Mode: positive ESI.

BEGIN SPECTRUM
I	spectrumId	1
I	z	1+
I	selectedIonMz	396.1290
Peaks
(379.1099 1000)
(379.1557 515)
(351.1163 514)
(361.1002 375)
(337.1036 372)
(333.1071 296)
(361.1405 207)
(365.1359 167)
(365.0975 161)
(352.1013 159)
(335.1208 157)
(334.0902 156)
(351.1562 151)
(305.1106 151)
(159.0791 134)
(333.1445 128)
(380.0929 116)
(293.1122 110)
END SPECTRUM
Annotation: No confident formula. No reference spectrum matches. It comes off at 1.6 min.

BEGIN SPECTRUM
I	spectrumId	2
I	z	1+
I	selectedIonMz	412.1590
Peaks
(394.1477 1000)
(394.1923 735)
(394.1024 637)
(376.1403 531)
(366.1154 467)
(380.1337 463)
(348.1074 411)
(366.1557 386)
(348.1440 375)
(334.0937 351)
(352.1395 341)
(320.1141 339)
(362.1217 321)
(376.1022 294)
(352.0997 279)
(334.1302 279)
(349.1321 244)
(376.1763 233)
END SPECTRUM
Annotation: Mass differences fit H2O to 394.1477, C2H6O to 366.1154. No confident formula. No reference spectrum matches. It comes off at 2.9 min.

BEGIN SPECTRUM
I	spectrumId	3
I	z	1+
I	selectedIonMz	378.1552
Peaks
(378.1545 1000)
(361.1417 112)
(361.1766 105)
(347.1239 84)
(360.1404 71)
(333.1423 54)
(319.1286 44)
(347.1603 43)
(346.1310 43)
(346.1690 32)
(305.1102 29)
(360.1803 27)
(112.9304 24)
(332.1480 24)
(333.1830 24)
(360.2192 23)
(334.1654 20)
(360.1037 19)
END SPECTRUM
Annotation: Mass differences fit CO2 to 334.1654, CH2O2 to 332.1480. No confident formula. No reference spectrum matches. It comes off at 3.3 min.

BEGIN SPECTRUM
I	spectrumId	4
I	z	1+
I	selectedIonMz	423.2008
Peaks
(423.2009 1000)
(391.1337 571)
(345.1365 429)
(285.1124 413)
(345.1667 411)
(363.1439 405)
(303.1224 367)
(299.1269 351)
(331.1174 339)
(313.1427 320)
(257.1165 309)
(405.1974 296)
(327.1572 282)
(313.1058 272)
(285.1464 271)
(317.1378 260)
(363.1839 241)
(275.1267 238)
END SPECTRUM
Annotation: Ion formula C22H31O8+; adduct and structure open. This ion alone may not settle the call. It comes off at 6.7 min.

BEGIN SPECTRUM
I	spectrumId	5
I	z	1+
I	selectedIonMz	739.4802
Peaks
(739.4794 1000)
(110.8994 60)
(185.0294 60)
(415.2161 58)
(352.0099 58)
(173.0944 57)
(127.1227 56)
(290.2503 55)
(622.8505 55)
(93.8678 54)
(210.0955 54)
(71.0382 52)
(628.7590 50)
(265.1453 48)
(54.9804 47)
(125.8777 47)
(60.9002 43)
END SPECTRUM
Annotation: Best ion formula, uncertain: C35H72NaO14+. This ion alone may not settle the call. It comes off at 9.0 min.

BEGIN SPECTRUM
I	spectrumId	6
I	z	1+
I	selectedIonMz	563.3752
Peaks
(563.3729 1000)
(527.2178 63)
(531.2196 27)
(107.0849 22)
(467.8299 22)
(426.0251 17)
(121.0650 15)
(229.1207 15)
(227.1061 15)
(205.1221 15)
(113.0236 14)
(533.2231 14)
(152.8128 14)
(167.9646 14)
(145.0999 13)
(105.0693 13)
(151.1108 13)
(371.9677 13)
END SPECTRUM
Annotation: Low-mass fragments fit 151.1108 C10H15O+, 107.0849 C8H11+, 105.0693 C8H9+. No confident formula. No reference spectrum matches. It comes off at 9.1 min.

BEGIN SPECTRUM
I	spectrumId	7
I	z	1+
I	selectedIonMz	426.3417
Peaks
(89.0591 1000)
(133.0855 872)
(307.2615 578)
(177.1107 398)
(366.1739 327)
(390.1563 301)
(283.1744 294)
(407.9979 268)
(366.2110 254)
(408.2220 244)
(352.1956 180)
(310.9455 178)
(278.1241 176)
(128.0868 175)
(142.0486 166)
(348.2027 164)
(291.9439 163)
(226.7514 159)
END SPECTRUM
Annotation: Best ion formula, uncertain: C21H48NO7+. This spectrum alone may not be enough to confirm it. It comes off at 9.1 min.
Fragment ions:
- m/z 89.0591 C4H9O2+
- m/z 133.0855 C6H13O3+
- m/z 177.1107 C8H17O4+
- m/z 283.1744 C12H27O7+
- m/z 307.2615 C20H35O2+
Chance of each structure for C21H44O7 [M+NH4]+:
- CC(O)COC(C)COC(C)COC(C)COC(C)COC(C)COC(C)C (in silico): 6%
- CC(C)OC(C)COC(C)COC(C)COC(C)COC(C)COC(C)CO: 4%
- not listed: 90%

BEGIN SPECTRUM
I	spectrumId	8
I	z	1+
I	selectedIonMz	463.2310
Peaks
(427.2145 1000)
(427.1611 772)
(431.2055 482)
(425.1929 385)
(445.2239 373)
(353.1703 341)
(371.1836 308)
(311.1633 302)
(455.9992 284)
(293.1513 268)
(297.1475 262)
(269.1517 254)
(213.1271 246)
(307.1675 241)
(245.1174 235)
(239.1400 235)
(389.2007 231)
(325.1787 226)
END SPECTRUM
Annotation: No confident formula. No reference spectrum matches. It comes off at 9.1 min.

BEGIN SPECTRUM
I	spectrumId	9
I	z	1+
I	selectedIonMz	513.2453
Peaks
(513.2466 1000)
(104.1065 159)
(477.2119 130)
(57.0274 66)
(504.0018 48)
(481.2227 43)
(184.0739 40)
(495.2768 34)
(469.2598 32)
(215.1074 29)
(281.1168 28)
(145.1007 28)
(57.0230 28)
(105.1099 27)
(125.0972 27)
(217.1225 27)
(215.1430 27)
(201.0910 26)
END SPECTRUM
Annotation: Low-mass fragments fit 145.1007 C11H13+, 104.1065 C5H14NO+. Possible markers: 104.1065 (choline). No confident formula. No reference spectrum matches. It comes off at 9.3 min.

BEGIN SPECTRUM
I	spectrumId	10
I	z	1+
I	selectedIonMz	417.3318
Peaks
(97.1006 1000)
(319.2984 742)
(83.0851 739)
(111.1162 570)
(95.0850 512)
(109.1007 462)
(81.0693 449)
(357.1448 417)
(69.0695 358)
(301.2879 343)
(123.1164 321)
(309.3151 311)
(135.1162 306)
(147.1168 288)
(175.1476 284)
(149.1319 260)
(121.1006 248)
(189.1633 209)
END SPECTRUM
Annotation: Low-mass fragments fit 149.1319 C11H17+, 135.1162 C10H15+, 123.1164 C9H15+, 121.1006 C9H13+, 111.1162 C8H15+, 109.1007 C8H13+, 97.1006 C7H13+, 95.0850 C7H11+, 83.0851 C6H11+, 81.0693 C6H9+, 69.0695 C5H9+. Candidate ion formulas, none certain: C22H45N2O5+, score 0.12. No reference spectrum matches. It comes off at 10.4 min.

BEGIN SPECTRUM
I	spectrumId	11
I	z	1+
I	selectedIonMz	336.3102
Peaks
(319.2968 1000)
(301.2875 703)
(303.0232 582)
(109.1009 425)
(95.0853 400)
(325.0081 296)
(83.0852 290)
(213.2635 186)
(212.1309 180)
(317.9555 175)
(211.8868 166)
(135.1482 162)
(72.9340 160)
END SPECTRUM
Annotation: Ion formula C18H42NO4+; adduct and structure open. This ion alone may not settle the call. It comes off at 10.9 min.

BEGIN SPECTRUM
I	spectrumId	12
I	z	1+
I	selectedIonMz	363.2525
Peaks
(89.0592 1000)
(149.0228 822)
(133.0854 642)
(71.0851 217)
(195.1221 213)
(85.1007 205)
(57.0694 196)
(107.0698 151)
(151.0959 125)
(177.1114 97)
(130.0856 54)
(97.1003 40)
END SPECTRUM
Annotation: Ion formula C22H35O4+; adduct and structure open. Class: Benzene and substituted derivatives. A better scan would help confirm this. It comes off at 11.1 min.
Fragment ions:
- m/z 57.0694 C4H9+
- m/z 71.0851 C5H11+
- m/z 85.1007 C6H13+
- m/z 107.0698 C4H11O3+
- m/z 149.0228 C8H5O3+
- m/z 151.0959 C6H15O4+
Chance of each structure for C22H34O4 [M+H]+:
- Diheptyl phthalate, CCCCCCCOC(=O)c1ccccc1C(=O)OCCCCCCC: 23%
- Diisoheptyl phthalate, CC(C)CCCCOC(=O)c1ccccc1C(=O)OCCCCC(C)C: 9%
- not listed: 68%

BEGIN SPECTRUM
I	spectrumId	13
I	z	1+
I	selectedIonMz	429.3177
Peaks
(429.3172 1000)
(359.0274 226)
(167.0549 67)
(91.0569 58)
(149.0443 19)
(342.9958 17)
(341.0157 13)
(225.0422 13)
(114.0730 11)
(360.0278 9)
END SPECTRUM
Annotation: Ion formula C22H46NaO6+; adduct and structure open. This ion alone may not settle the call. It comes off at 11.1 min.

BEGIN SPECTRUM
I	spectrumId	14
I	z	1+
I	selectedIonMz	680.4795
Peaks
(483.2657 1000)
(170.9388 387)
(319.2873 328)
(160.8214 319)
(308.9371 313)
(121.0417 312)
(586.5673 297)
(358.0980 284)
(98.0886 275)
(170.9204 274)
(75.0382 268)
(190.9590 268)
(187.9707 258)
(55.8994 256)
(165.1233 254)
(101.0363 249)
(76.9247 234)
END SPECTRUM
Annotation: Best ion formula, uncertain: C42H67NO4P+. This ion alone may not settle the call. It comes off at 12.6 min.

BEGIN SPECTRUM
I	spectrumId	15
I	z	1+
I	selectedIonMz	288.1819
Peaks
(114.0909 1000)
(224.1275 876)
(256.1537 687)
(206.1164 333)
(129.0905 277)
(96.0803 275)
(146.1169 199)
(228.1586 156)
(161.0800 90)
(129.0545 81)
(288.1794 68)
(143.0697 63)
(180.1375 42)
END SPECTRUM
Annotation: Low-mass fragments fit 146.1169 C7H16NO2+, 143.0697 C7H11O3+, 129.0905 C7H13O2+, 129.0545 C6H9O3+, 114.0909 C6H12NO+, 96.0803 C6H10N+. No confident formula. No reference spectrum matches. It comes off at 15.8 min.

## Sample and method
Source given for the study: environmental samples
Mass spectrometer: Q Exactive
Material: deep seawater dissolved organic matter
Setting: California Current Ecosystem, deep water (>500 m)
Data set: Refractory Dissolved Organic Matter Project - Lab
